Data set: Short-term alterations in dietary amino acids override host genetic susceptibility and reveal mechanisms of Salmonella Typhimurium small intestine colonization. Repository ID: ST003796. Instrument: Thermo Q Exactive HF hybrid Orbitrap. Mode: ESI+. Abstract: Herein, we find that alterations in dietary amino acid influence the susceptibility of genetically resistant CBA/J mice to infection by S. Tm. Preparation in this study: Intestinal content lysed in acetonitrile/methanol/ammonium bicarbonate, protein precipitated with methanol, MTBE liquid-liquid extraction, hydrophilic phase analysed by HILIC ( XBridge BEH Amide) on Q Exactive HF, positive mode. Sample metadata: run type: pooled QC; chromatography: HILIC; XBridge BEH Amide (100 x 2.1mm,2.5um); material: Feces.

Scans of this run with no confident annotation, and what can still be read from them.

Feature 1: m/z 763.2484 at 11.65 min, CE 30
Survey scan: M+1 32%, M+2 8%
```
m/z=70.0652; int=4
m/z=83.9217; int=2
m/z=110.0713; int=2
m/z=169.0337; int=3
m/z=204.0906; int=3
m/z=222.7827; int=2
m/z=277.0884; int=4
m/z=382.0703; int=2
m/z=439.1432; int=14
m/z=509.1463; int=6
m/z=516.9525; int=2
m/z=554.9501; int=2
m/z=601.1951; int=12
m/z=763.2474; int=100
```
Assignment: Mass differences fit C6H10O5 to 601.1951, C12H20O10 to 439.1432. Fragments with one fitting formula: 110.0713 C5H8N3+, 70.0652 C4H8N+. Often a marker: 110.0713 (histidine immonium), 70.0652 (proline immonium); isomers are possible. No confident formula. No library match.

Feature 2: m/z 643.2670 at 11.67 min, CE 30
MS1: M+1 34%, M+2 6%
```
m/z=61.0287; int=3
m/z=70.0652; int=9; ion=C4H8N+
m/z=85.0290; int=3
m/z=116.0702; int=8; ion=C5H10NO2+
m/z=204.0981; int=19; ion=C7H14N3O4+
m/z=256.1299; int=10; ion=C11H18N3O4+
m/z=274.1400; int=7; ion=C11H20N3O5+
m/z=301.1510; int=8; ion=C12H21N4O5+
m/z=302.1356; int=6; ion=C12H20N3O6+
m/z=303.3284; int=2
m/z=319.1614; int=100; ion=C12H23N4O6+
m/z=481.2145; int=55; ion=C18H33N4O11+
m/z=625.2587; int=3
m/z=643.2671; int=50; ion=C24H43N4O16+ precursor
```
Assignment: Ion C24H43N4O16+, likely [M+H]+ of C24H42N4O16; structure open.
Candidates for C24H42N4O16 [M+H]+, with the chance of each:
  NC(CCCN=C1NC(=O)C(CC(O)C(O)COC2OC(COC3OC(CO)C(O)C(O)C3O)C(O)C(O)C2O)N1)C(=O)O (in silico): 10%
  something else: 90%

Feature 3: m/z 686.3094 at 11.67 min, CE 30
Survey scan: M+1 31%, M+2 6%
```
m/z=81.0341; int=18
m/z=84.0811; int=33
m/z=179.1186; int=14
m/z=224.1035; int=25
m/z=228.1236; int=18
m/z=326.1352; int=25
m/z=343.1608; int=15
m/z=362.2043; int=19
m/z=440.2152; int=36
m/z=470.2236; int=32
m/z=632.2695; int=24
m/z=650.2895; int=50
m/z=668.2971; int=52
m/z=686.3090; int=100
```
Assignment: Mass differences fit 2 H2O to 650.2895, C12H20O10 to 362.2043. Fragments with one fitting formula: 84.0811 C5H10N+. Often a marker: 84.0811 (lysine or pipecolate immonium); isomers are possible. No confident formula. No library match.

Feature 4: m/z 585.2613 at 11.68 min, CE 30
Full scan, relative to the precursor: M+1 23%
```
m/z=81.0340; int=11; ion=C5H5O+
m/z=84.0810; int=20; ion=C5H10N+
m/z=225.0870; int=13; ion=C10H13N2O4+
m/z=228.1234; int=12; ion=C11H18NO4+
m/z=242.1129; int=31; ion=C10H16N3O4+
m/z=246.1334; int=10; ion=C11H20NO5+
m/z=322.1402; int=11
m/z=339.1655; int=14; ion=C14H27O9+
m/z=369.1769; int=11; ion=C15H29O10+
m/z=501.2160; int=10
m/z=531.2303; int=18; ion=C22H35N4O11+ (loss of 3 H2O)
m/z=549.2415; int=31; ion=C22H37N4O12+ (loss of 2 H2O)
m/z=567.2518; int=36; ion=C22H39N4O13+ (loss of H2O)
m/z=585.2622; int=100; ion=C22H41N4O14+ precursor
```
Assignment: Best ion formula, uncertain: C22H41N4O14+.

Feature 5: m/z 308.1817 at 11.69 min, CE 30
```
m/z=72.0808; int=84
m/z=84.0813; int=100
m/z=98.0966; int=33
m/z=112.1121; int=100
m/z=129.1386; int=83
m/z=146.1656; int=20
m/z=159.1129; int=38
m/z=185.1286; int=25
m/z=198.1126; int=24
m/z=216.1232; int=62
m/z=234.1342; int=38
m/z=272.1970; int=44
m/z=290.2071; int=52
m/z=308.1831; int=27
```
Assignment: Formula candidates: C12H26N3O6+ 0.95. The first would be C12H25N3O6 as [M+H]+. Under C12H26N3O6+: fragment formulas: 234.1342 C10H20NO5+, 216.1232 C10H18NO4+, 198.1126 C10H16NO3+, 185.1286 C9H17N2O2+, 159.1129 C7H15N2O2+, 146.1656 C7H20N3+, 129.1386 C7H17N2+, 112.1121 C7H14N+, 98.0966 C6H12N+, 84.0813 C5H10N+, 72.0808 C4H10N+. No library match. The spectrum may be mixed.

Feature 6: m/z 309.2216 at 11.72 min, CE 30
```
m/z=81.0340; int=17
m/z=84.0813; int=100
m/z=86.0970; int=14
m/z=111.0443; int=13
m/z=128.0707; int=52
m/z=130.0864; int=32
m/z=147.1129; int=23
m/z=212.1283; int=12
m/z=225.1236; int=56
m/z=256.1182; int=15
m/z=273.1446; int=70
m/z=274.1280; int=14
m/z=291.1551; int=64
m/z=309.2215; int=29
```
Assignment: Ion C13H30N3O5+, likely [M+H]+ of C13H29N3O5; structure open. Likely class: Organooxygen compounds. The selected precursor is its M+1 isotope peak. The spectrum may be mixed.

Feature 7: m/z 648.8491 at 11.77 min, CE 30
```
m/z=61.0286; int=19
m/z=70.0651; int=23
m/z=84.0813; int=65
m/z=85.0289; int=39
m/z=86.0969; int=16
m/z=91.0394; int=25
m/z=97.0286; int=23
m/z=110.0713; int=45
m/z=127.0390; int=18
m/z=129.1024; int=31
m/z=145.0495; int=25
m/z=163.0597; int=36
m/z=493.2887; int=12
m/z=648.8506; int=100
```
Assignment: Fragments with one fitting formula: 145.0495 C6H9O4+, 129.1024 C6H13N2O+, 127.0390 C6H7O3+, 110.0713 C5H8N3+, 97.0286 C5H5O2+, 91.0394 C3H7O3+, 86.0969 C5H12N+, 85.0289 C4H5O2+, 84.0813 C5H10N+, 70.0651 C4H8N+, 61.0286 C2H5O2+. Often a marker: 110.0713 (histidine immonium), 86.0969 (leucine or isoleucine immonium), 84.0813 (lysine or pipecolate immonium); isomers are possible. No confident formula. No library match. The spectrum may be mixed.

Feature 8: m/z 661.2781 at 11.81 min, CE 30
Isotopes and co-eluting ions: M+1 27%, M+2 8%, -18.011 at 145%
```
m/z=60.0560; int=8
m/z=70.0653; int=42; ion=C4H8N+
m/z=84.0816; int=7; ion=C5H10N+
m/z=112.0872; int=10; ion=C5H10N3+
m/z=114.1029; int=5; ion=C5H12N3+
m/z=128.0706; int=4; ion=C6H10NO2+
m/z=130.0240; int=4; ion=C3H4N3O3+
m/z=173.1410; int=5
m/z=175.1197; int=6; ion=C6H15N4O2+
m/z=239.1508; int=4; ion=C11H19N4O2+
m/z=242.1010; int=5; ion=C9H14N4O4+•
m/z=319.1646; int=5; ion=C17H23N2O4+
m/z=337.1735; int=6
m/z=661.2776; int=100; ion=C24H45N4O17+ precursor
```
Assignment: Best ion formula, uncertain: C24H45N4O17+. Another ion of the same compound would help confirm this.

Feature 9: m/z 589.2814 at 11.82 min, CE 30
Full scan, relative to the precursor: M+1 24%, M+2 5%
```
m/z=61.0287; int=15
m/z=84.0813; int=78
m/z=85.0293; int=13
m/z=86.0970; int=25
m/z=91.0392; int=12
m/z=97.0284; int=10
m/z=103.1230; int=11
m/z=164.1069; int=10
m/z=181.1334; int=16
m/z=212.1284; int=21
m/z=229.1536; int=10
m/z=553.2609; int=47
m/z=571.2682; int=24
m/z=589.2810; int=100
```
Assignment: Mass differences fit 2 H2O to 553.2609. Fragments with one fitting formula: 164.1069 C10H14NO+, 103.1230 C5H15N2+, 97.0284 C5H5O2+, 91.0392 C3H7O3+, 84.0813 C5H10N+, 61.0287 C2H5O2+. Often a marker: 84.0813 (lysine or pipecolate immonium); isomers are possible. No confident formula. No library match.

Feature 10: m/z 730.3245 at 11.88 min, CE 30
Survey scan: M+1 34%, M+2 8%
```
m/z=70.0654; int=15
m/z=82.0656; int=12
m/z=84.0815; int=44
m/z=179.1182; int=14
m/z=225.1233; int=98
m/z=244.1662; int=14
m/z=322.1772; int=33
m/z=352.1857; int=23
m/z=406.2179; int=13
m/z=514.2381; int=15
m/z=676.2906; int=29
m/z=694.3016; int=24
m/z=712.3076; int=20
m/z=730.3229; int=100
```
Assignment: Mass differences fit C12H20O10 to 406.2179. Fragments with one fitting formula: 82.0656 C5H8N+, 70.0654 C4H8N+. Often a marker: 70.0654 (proline immonium); isomers are possible. No confident formula. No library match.

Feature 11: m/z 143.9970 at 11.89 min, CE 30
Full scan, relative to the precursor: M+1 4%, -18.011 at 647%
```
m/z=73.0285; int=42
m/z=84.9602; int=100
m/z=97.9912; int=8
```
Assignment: Reads as inorganic or metal-containing ion. A better scan would help confirm this.

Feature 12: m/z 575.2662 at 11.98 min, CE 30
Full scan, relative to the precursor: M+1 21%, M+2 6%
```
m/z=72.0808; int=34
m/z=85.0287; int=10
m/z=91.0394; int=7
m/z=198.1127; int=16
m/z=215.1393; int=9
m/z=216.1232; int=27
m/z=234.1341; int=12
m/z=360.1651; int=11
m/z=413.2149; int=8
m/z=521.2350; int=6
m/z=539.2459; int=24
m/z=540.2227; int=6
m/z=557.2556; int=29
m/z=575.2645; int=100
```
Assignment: Mass differences fit H2O to 557.2556, 2 H2O to 539.2459, 3 H2O to 521.2350, C6H10O5 to 413.2149. Fragments with one fitting formula: 91.0394 C3H7O3+, 85.0287 C4H5O2+, 72.0808 C4H10N+. No confident formula. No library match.

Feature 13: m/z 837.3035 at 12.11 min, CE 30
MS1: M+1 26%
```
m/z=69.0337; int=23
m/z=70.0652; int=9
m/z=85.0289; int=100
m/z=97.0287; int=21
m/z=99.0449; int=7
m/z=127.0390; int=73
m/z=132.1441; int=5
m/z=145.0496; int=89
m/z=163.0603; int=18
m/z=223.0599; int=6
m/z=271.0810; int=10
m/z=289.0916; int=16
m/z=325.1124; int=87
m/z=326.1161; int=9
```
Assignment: Fragments with one fitting formula: 163.0603 C6H11O5+, 145.0496 C6H9O4+, 127.0390 C6H7O3+, 97.0287 C5H5O2+, 85.0289 C4H5O2+, 70.0652 C4H8N+, 69.0337 C4H5O+. Often a marker: 163.0603 (hexose oxonium); isomers are possible. No confident formula. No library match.

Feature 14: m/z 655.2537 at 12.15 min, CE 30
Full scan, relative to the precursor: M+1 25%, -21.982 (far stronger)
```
m/z=70.0652; int=6; ion=C4H8N+
m/z=84.9877; int=4
m/z=225.1435; int=4
m/z=260.0741; int=4; ion=C8H15NNaO7+
m/z=275.0725; int=6; ion=C6H15N2O10+
m/z=305.0840; int=10; ion=C10H18NaO9+
m/z=373.1573; int=4; ion=C14H26N2NaO8+
m/z=407.1166; int=29; ion=C14H24NaO12+
m/z=437.1259; int=23
m/z=467.1373; int=77; ion=C16H28NaO14+
m/z=491.1227; int=4; ion=C14H28NaO17+
m/z=518.7448; int=5
m/z=617.3193; int=4
m/z=655.2537; int=100; ion=C24H44N2NaO17+ precursor
```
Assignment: Ion C24H44N2NaO17+, likely [M+Na]+ of C24H44N2O17; structure open. Another ion of the same compound would help confirm this.

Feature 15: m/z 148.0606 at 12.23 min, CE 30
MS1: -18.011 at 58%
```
m/z=55.4841; int=21
m/z=72.6478; int=18
m/z=84.0449; int=100; ion=C4H6NO+ (loss of CH2O2 + H2O)
m/z=102.0551; int=22; ion=C4H8NO2+ (loss of CH2O2)
m/z=130.0500; int=26; ion=C5H8NO3+ (loss of H2O)
```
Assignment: Likely glutamic acid, NC(CCC(=O)O)C(=O)O or a close isomer (C5H9NO4, [M+H]+). Likely class: Carboxylic acids and derivatives.
Candidates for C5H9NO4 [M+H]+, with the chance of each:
  glutamic acid, NC(CCC(=O)O)C(=O)O: 37%
  something else: 63%
